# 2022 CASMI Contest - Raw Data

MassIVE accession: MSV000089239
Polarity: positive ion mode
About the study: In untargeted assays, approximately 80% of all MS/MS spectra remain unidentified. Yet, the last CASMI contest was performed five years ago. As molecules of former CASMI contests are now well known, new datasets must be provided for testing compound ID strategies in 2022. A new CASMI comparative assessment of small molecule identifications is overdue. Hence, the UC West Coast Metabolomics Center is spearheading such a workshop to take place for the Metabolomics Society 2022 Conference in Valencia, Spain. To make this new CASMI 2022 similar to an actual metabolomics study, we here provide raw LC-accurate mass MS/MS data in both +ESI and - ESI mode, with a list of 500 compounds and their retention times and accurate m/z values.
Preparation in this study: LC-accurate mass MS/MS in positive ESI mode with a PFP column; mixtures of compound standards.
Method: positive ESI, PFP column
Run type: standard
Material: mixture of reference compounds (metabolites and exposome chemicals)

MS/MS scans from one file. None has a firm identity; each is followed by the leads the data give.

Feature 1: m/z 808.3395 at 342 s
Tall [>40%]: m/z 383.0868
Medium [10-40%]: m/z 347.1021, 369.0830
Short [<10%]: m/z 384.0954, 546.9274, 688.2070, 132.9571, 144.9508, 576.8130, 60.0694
[M+Na]+ of C43H51N3O11, probably Rifaximin, COC1C=COC2(C)Oc3c(C)c(O)c4c(O)c(c5c(nc6cc(C)ccn65)c4c3C2=O)NC(=O)C(C)=CC=CC(C)C(O)C(C)C(O)C(C)C(OC(C)=O)C1C. Likely class: Macrolactams. (p = 0.73).
Assigned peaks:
- 347.1021 C20H15N2O4+
- 369.0830 C19H15NO7+•
- 383.0868 C19H15N2O7+
- 384.0954 C20H15N3NaO4+
Possible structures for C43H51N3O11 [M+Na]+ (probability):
- Rifaximin, COC1C=COC2(C)Oc3c(C)c(O)c4c(O)c(c5c(nc6cc(C)ccn65)c4c3C2=O)NC(=O)C(C)=CC=CC(C)C(O)C(C)C(O)C(C)C(OC(C)=O)C1C (0.73)
- CCc1ccn2c(c1)nc1c3c4c5cc(O)c3c(O)c(c12)NC(=O)C(C)=CC=CC(C)C(O)C(C)C(O)C(C)C(OC(C)=O)C(C)C(OC)C=COC(C)(O5)C4=O (0.03)
- COC1C=COC2(C)Oc3c(C)c(O)c4c(c3C2=O)C(=N)C(Nc2ccccc2)=C(NC(=O)C(C)=CC=CC(C)C(O)C(C)C(O)C(C)C(OC(C)=O)C1C)C4=O (0.03)
- other (0.21)

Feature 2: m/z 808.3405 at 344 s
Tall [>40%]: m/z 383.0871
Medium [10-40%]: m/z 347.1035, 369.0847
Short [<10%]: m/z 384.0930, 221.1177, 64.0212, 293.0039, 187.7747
[M+Na]+ of C43H51N3O11, probably Rifaximin, COC1C=COC2(C)Oc3c(C)c(O)c4c(O)c(c5c(nc6cc(C)ccn65)c4c3C2=O)NC(=O)C(C)=CC=CC(C)C(O)C(C)C(O)C(C)C(OC(C)=O)C1C. Likely class: Macrolactams. (p = 0.74).
Assigned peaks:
- 369.0847 C20H14N2NaO4+
- 383.0871 C19H15N2O7+
Possible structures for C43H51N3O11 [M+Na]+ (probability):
- Rifaximin, COC1C=COC2(C)Oc3c(C)c(O)c4c(O)c(c5c(nc6cc(C)ccn65)c4c3C2=O)NC(=O)C(C)=CC=CC(C)C(O)C(C)C(O)C(C)C(OC(C)=O)C1C (0.74)
- CCc1ccn2c(c1)nc1c3c4c5cc(O)c3c(O)c(c12)NC(=O)C(C)=CC=CC(C)C(O)C(C)C(O)C(C)C(OC(C)=O)C(C)C(OC)C=COC(C)(O5)C4=O (0.03)
- COC1C=COC2(C)Oc3c(C)c(O)c4c(c3C2=O)C(=N)C(Nc2ccccc2)=C(NC(=O)C(C)=CC=CC(C)C(O)C(C)C(O)C(C)C(OC(C)=O)C1C)C4=O (0.03)
- other (0.20)

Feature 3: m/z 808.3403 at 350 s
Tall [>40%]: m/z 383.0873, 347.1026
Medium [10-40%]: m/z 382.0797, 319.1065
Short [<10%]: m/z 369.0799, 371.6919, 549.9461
[M+Na]+ of C43H51N3O11, probably Rifaximin, COC1C=COC2(C)Oc3c(C)c(O)c4c(O)c(c5c(nc6cc(C)ccn65)c4c3C2=O)NC(=O)C(C)=CC=CC(C)C(O)C(C)C(O)C(C)C(OC(C)=O)C1C. Likely class: Macrolactams. (p = 0.71).
Assigned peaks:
- 347.1026 C20H15N2O4+
- 382.0797 C20H13N3NaO4+
- 383.0873 C19H15N2O7+
Possible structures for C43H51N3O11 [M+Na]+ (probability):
- Rifaximin, COC1C=COC2(C)Oc3c(C)c(O)c4c(O)c(c5c(nc6cc(C)ccn65)c4c3C2=O)NC(=O)C(C)=CC=CC(C)C(O)C(C)C(O)C(C)C(OC(C)=O)C1C (0.71)
- CCc1ccn2c(c1)nc1c3c4c5cc(O)c3c(O)c(c12)NC(=O)C(C)=CC=CC(C)C(O)C(C)C(O)C(C)C(OC(C)=O)C(C)C(OC)C=COC(C)(O5)C4=O (0.03)
- COC1C=COC2(C)Oc3c(C)c(O)c4c(c3C2=O)C(=N)C(Nc2ccccc2)=C(NC(=O)C(C)=CC=CC(C)C(O)C(C)C(O)C(C)C(OC(C)=O)C1C)C4=O (0.03)
- other (0.23)

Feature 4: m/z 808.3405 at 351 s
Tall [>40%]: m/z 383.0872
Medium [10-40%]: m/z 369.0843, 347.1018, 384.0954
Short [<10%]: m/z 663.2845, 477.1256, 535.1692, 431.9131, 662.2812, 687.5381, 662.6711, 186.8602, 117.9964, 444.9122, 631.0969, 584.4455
[M+Na]+ of C43H51N3O11, probably Rifaximin, COC1C=COC2(C)Oc3c(C)c(O)c4c(O)c(c5c(nc6cc(C)ccn65)c4c3C2=O)NC(=O)C(C)=CC=CC(C)C(O)C(C)C(O)C(C)C(OC(C)=O)C1C. Likely class: Macrolactams. (p = 0.73).
Assigned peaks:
- 347.1018 C20H15N2O4+
- 369.0843 C20H14N2NaO4+
- 383.0872 C19H15N2O7+
- 384.0954 C20H15N3NaO4+
- 477.1256 C23H22N2NaO8+
Possible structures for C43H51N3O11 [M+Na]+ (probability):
- Rifaximin, COC1C=COC2(C)Oc3c(C)c(O)c4c(O)c(c5c(nc6cc(C)ccn65)c4c3C2=O)NC(=O)C(C)=CC=CC(C)C(O)C(C)C(O)C(C)C(OC(C)=O)C1C (0.73)
- CCc1ccn2c(c1)nc1c3c4c5cc(O)c3c(O)c(c12)NC(=O)C(C)=CC=CC(C)C(O)C(C)C(O)C(C)C(OC(C)=O)C(C)C(OC)C=COC(C)(O5)C4=O (0.03)
- COC1C=COC2(C)Oc3c(C)c(O)c4c(c3C2=O)C(=N)C(Nc2ccccc2)=C(NC(=O)C(C)=CC=CC(C)C(O)C(C)C(O)C(C)C(OC(C)=O)C1C)C4=O (0.03)
- other (0.21)

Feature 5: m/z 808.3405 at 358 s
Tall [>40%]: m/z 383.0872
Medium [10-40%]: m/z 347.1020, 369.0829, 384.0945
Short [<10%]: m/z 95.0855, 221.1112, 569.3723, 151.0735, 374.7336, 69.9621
[M+Na]+ of C43H51N3O11, probably Rifaximin, COC1C=COC2(C)Oc3c(C)c(O)c4c(O)c(c5c(nc6cc(C)ccn65)c4c3C2=O)NC(=O)C(C)=CC=CC(C)C(O)C(C)C(O)C(C)C(OC(C)=O)C1C. Likely class: Macrolactams. (p = 0.73).
Assigned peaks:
- 95.0855 C7H11+
- 347.1020 C20H15N2O4+
- 383.0872 C19H15N2O7+
- 384.0945 C20H15N3NaO4+
Possible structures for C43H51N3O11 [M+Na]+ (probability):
- Rifaximin, COC1C=COC2(C)Oc3c(C)c(O)c4c(O)c(c5c(nc6cc(C)ccn65)c4c3C2=O)NC(=O)C(C)=CC=CC(C)C(O)C(C)C(O)C(C)C(OC(C)=O)C1C (0.73)
- CCc1ccn2c(c1)nc1c3c4c5cc(O)c3c(O)c(c12)NC(=O)C(C)=CC=CC(C)C(O)C(C)C(O)C(C)C(OC(C)=O)C(C)C(OC)C=COC(C)(O5)C4=O (0.03)
- COC1C=COC2(C)Oc3c(C)c(O)c4c(c3C2=O)C(=N)C(Nc2ccccc2)=C(NC(=O)C(C)=CC=CC(C)C(O)C(C)C(O)C(C)C(OC(C)=O)C1C)C4=O (0.03)
- other (0.21)

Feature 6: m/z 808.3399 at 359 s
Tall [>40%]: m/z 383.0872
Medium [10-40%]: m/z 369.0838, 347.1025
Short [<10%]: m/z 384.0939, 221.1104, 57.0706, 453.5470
[M+Na]+ of C43H51N3O11, probably Rifaximin, COC1C=COC2(C)Oc3c(C)c(O)c4c(O)c(c5c(nc6cc(C)ccn65)c4c3C2=O)NC(=O)C(C)=CC=CC(C)C(O)C(C)C(O)C(C)C(OC(C)=O)C1C. Likely class: Macrolactams. (p = 0.74).
Assigned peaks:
- 347.1025 C20H15N2O4+
- 369.0838 C20H14N2NaO4+
- 383.0872 C19H15N2O7+
Possible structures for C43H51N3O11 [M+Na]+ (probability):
- Rifaximin, COC1C=COC2(C)Oc3c(C)c(O)c4c(O)c(c5c(nc6cc(C)ccn65)c4c3C2=O)NC(=O)C(C)=CC=CC(C)C(O)C(C)C(O)C(C)C(OC(C)=O)C1C (0.74)
- CCc1ccn2c(c1)nc1c3c4c5cc(O)c3c(O)c(c12)NC(=O)C(C)=CC=CC(C)C(O)C(C)C(O)C(C)C(OC(C)=O)C(C)C(OC)C=COC(C)(O5)C4=O (0.03)
- COC1C=COC2(C)Oc3c(C)c(O)c4c(c3C2=O)C(=N)C(Nc2ccccc2)=C(NC(=O)C(C)=CC=CC(C)C(O)C(C)C(O)C(C)C(OC(C)=O)C1C)C4=O (0.03)
- other (0.20)

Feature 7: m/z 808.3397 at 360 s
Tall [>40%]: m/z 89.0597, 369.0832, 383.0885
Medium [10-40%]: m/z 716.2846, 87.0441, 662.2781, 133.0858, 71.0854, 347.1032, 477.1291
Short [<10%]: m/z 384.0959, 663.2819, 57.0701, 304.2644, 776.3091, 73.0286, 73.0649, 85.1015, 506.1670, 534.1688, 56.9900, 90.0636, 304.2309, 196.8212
Tentatively Rifaximin, COC1C=COC2(C)Oc3c(C)c(O)c4c(O)c(c5c(nc6cc(C)ccn65)c4c3C2=O)NC(=O)C(C)=CC=CC(C)C(O)C(C)C(O)C(C)C(OC(C)=O)C1C (C43H51N3O11, [M+Na]+). Likely class: Macrolactams. (p = 0.54).
Assigned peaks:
- 57.0701 C4H9+
- 71.0854 C5H11+
- 73.0286 C3H5O2+
- 73.0649 C4H9O+
- 85.1015 C6H13+
- 87.0441 C4H7O2+
- 369.0832 C19H15NO7+•
- 383.0885 C22H16NaO5+
- 384.0959 C20H15N3NaO4+
- 477.1291 C25H21N2O8+
- 506.1670 C28H25N3NaO5+
- 534.1688 C22H29N3NaO11+
Possible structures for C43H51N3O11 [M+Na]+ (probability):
- Rifaximin, COC1C=COC2(C)Oc3c(C)c(O)c4c(O)c(c5c(nc6cc(C)ccn65)c4c3C2=O)NC(=O)C(C)=CC=CC(C)C(O)C(C)C(O)C(C)C(OC(C)=O)C1C (0.54)
- COC(=O)C1C(C)C(OC)C=COC2(C)Oc3c(C)c(O)c4c(O)c(c5c(nc6cc(C)ccn65)c4c3C2=O)NC(=O)C(C)=CC=CC(C)C(O)C(C)C(O)C1C (0.05)
- CCc1ccn2c(c1)nc1c3c4c5cc(O)c3c(O)c(c12)NC(=O)C(C)=CC=CC(C)C(O)C(C)C(O)C(C)C(OC(C)=O)C(C)C(OC)C=COC(C)(O5)C4=O (0.05)
- COC1C=COC2(C)Oc3c(C)c(O)c4c(O)c(c5c(nc6c(C)cccn65)c4c3C2=O)NC(=O)C(C)=CC=CC(C)C(O)C(C)C(O)C(C)C(OC(C)=O)C1C (0.03)
- other (0.33)

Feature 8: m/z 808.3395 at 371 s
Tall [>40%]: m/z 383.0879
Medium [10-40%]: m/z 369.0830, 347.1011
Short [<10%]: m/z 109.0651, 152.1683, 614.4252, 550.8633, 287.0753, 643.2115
[M+Na]+ of C43H51N3O11, probably Rifaximin, COC1C=COC2(C)Oc3c(C)c(O)c4c(O)c(c5c(nc6cc(C)ccn65)c4c3C2=O)NC(=O)C(C)=CC=CC(C)C(O)C(C)C(O)C(C)C(OC(C)=O)C1C. Likely class: Macrolactams. (p = 0.72).
Assigned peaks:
- 109.0651 C7H9O+
- 287.0753 C12H15O8+
- 369.0830 C19H15NO7+•
Possible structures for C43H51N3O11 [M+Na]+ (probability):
- Rifaximin, COC1C=COC2(C)Oc3c(C)c(O)c4c(O)c(c5c(nc6cc(C)ccn65)c4c3C2=O)NC(=O)C(C)=CC=CC(C)C(O)C(C)C(O)C(C)C(OC(C)=O)C1C (0.72)
- CCc1ccn2c(c1)nc1c3c4c5cc(O)c3c(O)c(c12)NC(=O)C(C)=CC=CC(C)C(O)C(C)C(O)C(C)C(OC(C)=O)C(C)C(OC)C=COC(C)(O5)C4=O (0.03)
- COC1C=COC2(C)Oc3c(C)c(O)c4c(c3C2=O)C(=N)C(Nc2ccccc2)=C(NC(=O)C(C)=CC=CC(C)C(O)C(C)C(O)C(C)C(OC(C)=O)C1C)C4=O (0.03)
- other (0.22)

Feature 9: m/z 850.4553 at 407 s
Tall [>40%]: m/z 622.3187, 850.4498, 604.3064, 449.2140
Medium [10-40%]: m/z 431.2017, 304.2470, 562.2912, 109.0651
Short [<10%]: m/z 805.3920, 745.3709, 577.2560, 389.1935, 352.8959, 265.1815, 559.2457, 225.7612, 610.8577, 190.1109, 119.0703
By mass alone: 119.0703 C5H11O3+, 109.0651 C7H9O+. No formula scored well. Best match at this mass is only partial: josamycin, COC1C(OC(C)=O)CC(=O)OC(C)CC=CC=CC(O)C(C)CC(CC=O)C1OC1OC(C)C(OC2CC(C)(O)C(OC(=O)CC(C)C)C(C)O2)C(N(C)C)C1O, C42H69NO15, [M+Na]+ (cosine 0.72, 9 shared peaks).

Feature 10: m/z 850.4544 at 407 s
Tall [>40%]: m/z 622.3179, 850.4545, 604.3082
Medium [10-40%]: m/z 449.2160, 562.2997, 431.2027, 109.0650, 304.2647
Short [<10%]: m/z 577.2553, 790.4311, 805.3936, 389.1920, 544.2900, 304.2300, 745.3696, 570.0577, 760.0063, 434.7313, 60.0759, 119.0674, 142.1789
Tentatively josamycin, COC1C(OC(C)=O)CC(=O)OC(C)CC=CC=CC(O)C(C)CC(CC=O)C1OC1OC(C)C(OC2CC(C)(O)C(OC(=O)CC(C)C)C(C)O2)C(N(C)C)C1O (C42H69NO15, [M+Na]+). Likely class: Carboxylic acids and derivatives. (p = 0.61).
Assigned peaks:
- 109.0650 C7H9O+
- 431.2027 C22H32NaO7+
- 449.2160 C24H33O8+
- 544.2900 C30H42NO8+
- 604.3082 C30H47NNaO10+
- 622.3179 C30H49NNaO11+
- 850.4545 C42H69NNaO15+ (precursor)
Possible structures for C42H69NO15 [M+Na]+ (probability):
- josamycin, COC1C(OC(C)=O)CC(=O)OC(C)CC=CC=CC(O)C(C)CC(CC=O)C1OC1OC(C)C(OC2CC(C)(O)C(OC(=O)CC(C)C)C(C)O2)C(N(C)C)C1O (0.61)
- COC1C(O)CC(=O)OC(C)CC=CC=CC(OC(C)=O)C(C)CC(CC=O)C1OC1OC(C)C(OC2CC(C)(O)C(OC(=O)CC(C)C)C(C)O2)C(N(C)C)C1O (0.11)
- COC1C(OC(C)=O)CC(=O)OC(C)CC=CC=CC(O)C(C)CC(CC=O)C1OC1OC(C)C(OC2CC(C)(OC(=O)CC(C)C)C(O)C(C)O2)C(N(C)C)C1O (0.08)
- COC1C(OC(C)=O)CC(=O)OC(C)CC(O)C=CC=CC(C)CC(CC=O)C1OC1OC(C)C(OC2CC(C)(O)C(OC(=O)CC(C)C)C(C)O2)C(N(C)C)C1O (0.08)
- other (0.12)
